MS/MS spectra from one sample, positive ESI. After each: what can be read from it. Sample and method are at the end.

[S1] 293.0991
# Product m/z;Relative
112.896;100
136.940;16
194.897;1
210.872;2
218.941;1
Likely inorganic or metal-containing ion. RT 23 s.

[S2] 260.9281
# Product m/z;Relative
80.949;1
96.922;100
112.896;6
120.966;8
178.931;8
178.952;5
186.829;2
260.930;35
Likely inorganic or metal-containing ion. RT 25 s.

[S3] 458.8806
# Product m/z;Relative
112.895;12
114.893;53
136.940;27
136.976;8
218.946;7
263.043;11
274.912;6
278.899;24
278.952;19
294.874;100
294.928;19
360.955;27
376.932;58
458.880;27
Likely inorganic or metal-containing ion. RT 26 s.

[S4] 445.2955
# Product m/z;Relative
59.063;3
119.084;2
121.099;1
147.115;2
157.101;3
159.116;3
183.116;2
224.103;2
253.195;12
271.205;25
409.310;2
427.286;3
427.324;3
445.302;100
Precursor loses H2O to 427.286. By mass alone: 157.101 C12H13+. Formula: undetermined. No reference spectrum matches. RT 42 s.

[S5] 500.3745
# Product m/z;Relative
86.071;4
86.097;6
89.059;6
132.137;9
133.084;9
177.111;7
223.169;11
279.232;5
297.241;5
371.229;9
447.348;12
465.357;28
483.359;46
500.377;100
By mass alone: 132.137 C7H18NO+, 89.059 C4H9O2+, 86.097 C5H12N+. Formula: undetermined. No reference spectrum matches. RT 49 s.

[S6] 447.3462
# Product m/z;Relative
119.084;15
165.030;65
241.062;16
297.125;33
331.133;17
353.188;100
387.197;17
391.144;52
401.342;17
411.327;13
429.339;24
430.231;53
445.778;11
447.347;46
Tentative composition C28H47O4+. The call may need more than this one scan. RT 51 s.

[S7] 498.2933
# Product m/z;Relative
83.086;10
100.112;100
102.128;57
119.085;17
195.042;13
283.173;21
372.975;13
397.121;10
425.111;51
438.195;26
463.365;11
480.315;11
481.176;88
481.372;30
By mass alone: 119.085 C9H11+, 102.128 C6H16N+, 100.112 C6H14N+, 83.086 C6H11+. Formula: undetermined. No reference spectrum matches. RT 57 s.

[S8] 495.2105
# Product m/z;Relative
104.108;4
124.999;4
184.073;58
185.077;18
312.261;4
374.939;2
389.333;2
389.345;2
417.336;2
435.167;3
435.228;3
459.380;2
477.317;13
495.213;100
By mass alone: 104.108 C5H14NO+. Candidate ion formulas, none certain: C27H31N2O7+, score 0.12; C25H32N2NaO7+, score 0.11. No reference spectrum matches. RT 65 s.

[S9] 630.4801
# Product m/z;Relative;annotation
86.098;4;
89.061;5;
133.086;9;C6H13O3+
177.114;4;C11H15NO+•
243.235;2;
459.277;18;C20H43O11+
467.184;4;
518.741;2;
545.346;5;
559.372;4;
569.418;2;
570.245;2;
613.450;12;C31H65O11+ loss of NH3
630.478;100;precursor
Composition C31H68NO11+; not identified further. Class: Organooxygen compounds. A better scan would help confirm this. RT 80 s.

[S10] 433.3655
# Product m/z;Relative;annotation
119.085;43;C9H11+
120.088;24;
133.101;5;C10H13+
135.079;21;C9H11O+
136.084;8;
163.150;5;
282.141;9;
313.243;7;
317.248;9;C21H33O2+
377.086;8;
397.351;12;
415.357;75;C28H47O2+ loss of H2O
416.213;90;
433.366;100;precursor
Composition C28H49O3+; not identified further. A better scan would help confirm this. RT 87 s.
Candidates for C28H48O3 [M+H]+, with the chance of each: 6% CCC1CC(=O)C(C)(CCC(=O)O)C2CCC3(C)C(C(C)CCCC(C)C)CCC3C12; 4% O=C(O)CCCCCCCCCCCCCCCCCCCCCc1ccc(O)cc1 (in silico); 3% 12-hexa-1,3-dienoxydocosa-9,11-dienoic acid, CCC=CC=COC(=CC=CCCCCCCCC(=O)O)CCCCCCCCCC; 87% something else

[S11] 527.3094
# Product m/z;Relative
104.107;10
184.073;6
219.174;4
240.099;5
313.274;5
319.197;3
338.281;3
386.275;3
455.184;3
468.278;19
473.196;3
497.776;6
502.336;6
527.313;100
By mass alone: 104.107 C5H14NO+. Formula: undetermined. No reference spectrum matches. RT 88 s.

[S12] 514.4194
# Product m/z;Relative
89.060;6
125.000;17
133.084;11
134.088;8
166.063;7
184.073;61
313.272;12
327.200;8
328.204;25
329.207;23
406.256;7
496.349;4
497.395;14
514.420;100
Precursor loses NH3 to 497.395. By mass alone: 89.060 C4H9O2+. Formula: undetermined. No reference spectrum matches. RT 94 s.

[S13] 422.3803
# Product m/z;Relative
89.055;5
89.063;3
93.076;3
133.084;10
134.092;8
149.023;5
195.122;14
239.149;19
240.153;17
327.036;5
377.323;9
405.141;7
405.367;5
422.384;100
Precursor loses C2H7N to 377.323. Formula: undetermined. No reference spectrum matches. RT 130 s.

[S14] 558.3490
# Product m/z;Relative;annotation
104.107;5;C5H14NO+
119.085;10;C9H11+
225.182;3;C12H26NaO2+
263.128;5;C15H19O4+
299.257;3;C18H35O3+
353.307;2;
456.219;3;
499.222;2;
499.278;53;C24H45NaO7P+ loss of C3H9N
505.426;3;
523.439;5;
541.448;3;
556.645;4;
558.353;100;precursor
Likely the lipid LPC 19:1 (C27H54NO7P, [M+Na]+). RT 131 s.

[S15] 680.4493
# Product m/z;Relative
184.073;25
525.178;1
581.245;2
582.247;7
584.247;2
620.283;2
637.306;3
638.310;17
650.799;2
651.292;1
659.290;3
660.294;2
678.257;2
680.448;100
Tentatively the lipid PS 28:0 (C34H66NO10P, [M+H]+). RT 162 s.

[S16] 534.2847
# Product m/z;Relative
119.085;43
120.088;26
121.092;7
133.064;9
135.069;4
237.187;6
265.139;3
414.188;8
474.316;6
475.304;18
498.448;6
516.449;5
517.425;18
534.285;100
By mass alone: 119.085 C9H11+. Formula: undetermined. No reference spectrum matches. RT 171 s.

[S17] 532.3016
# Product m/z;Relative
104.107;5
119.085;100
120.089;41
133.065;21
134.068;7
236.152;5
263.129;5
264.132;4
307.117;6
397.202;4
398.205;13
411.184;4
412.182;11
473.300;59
By mass alone: 119.085 C9H11+, 104.107 C5H14NO+. Formula: undetermined. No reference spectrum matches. RT 174 s.

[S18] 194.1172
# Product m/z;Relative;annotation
58.066;6;C3H8N+
77.042;6;
95.050;2;
107.049;25;C7H7O+ loss of C4H9NO
120.087;3;
135.044;65;C8H7O2+ loss of C3H9N
135.087;3;
194.117;100;precursor
[M]+ of C11H16NO2; a weak lead is (4-carboxyphenyl)methyl-trimethylazanium, C[N+](C)(C)Cc1ccc(C(=O)O)cc1 or something close to it. RT 176 s.
Candidates for C11H16NO2 [M]+, with the chance of each: 34% (4-carboxyphenyl)methyl-trimethylazanium, C[N+](C)(C)Cc1ccc(C(=O)O)cc1; 6% (3-carboxyphenyl)methyl-trimethylazanium, C[N+](C)(C)Cc1cccc(C(=O)O)c1; 60% something else

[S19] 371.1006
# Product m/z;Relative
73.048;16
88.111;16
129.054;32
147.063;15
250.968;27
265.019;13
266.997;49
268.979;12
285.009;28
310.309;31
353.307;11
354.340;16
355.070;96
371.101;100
Likely siloxane background ion. RT 179 s.

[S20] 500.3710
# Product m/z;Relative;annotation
88.111;2;
89.059;1;
89.074;1;
107.024;6;
133.089;8;C9H11N+•
151.053;3;C12H7+
177.113;2;
301.143;19;C16H22NaO4+
500.373;100;precursor
Tentative composition C29H51NNaO4+. Another ion of the same compound would help confirm this. RT 181 s.

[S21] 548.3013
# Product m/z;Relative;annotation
119.085;65;C9H11+
133.066;15;
243.102;3;
263.127;12;C15H19O4+
307.118;6;C16H19O6+
381.208;14;C24H29O4+
397.203;12;C24H29O5+
411.187;9;
489.282;9;
495.421;3;
531.276;100;C33H39O6+ loss of NH3
531.423;5;
531.446;4;
548.304;14;precursor
C33H42NO6+; most likely C33H38O6 as [M+NH4]+. No structure assigned. RT 181 s.

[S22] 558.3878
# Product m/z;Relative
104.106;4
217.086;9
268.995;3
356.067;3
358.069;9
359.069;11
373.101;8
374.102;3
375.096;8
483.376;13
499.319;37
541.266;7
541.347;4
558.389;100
Tentative composition C28H58NNaO6P+. Another ion of the same compound would help confirm this. RT 181 s.

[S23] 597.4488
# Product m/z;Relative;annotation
165.091;2;C10H13O2+
219.174;20;C15H23O+
281.245;1;C16H34NaO2+
301.214;2;C18H30NaO2+
319.224;7;
497.361;1;
537.285;2;
561.488;1;
562.492;2;
579.438;1;C36H60NaO4+ loss of H2O
579.500;4;
580.370;1;
580.505;1;
597.450;100;precursor
Tentative composition C36H62NaO5+. Another ion of the same compound would help confirm this. RT 188 s.

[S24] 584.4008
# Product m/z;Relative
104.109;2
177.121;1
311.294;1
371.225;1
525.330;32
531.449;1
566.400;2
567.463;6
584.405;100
Candidate ion formulas, none certain: C28H58NO11+, score 0.16. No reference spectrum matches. RT 195 s.

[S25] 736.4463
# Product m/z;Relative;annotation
83.086;1;
100.112;15;C6H14N+
353.190;3;
525.216;1;
581.281;7;C28H47NaO9P+
637.343;54;C32H55NaO9P+ loss of C6H13N
734.070;1;
736.447;100;precursor
Tentative composition C38H68NNaO9P+. Another ion of the same compound would help confirm this. RT 205 s.

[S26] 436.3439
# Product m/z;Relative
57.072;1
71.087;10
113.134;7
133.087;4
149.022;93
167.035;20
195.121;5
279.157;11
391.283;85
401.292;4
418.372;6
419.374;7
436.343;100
Precursor loses C2H7N to 391.283. By mass alone: 71.087 C5H11+. Formula: undetermined. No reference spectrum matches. RT 210 s.

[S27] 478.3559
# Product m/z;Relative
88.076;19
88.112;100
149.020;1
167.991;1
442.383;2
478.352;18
By mass alone: 88.112 C5H14N+, 88.076 C4H10NO+. Candidate ion formulas, none certain: C25H52NO5S+, score 0.38. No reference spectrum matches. RT 210 s.

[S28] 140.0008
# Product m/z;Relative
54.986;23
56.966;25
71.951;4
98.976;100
Likely inorganic or metal-containing ion. RT 226 s.

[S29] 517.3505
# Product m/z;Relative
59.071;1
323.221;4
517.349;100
C29H50NaO6+; most likely C29H50O6 as [M+Na]+. No structure assigned. Another ion of the same compound would help confirm this. RT 235 s.

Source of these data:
Preparation in this study: Serum lipid extraction.
Run type: pooled QC
Method: LC-QTOF positive mode
Dataset: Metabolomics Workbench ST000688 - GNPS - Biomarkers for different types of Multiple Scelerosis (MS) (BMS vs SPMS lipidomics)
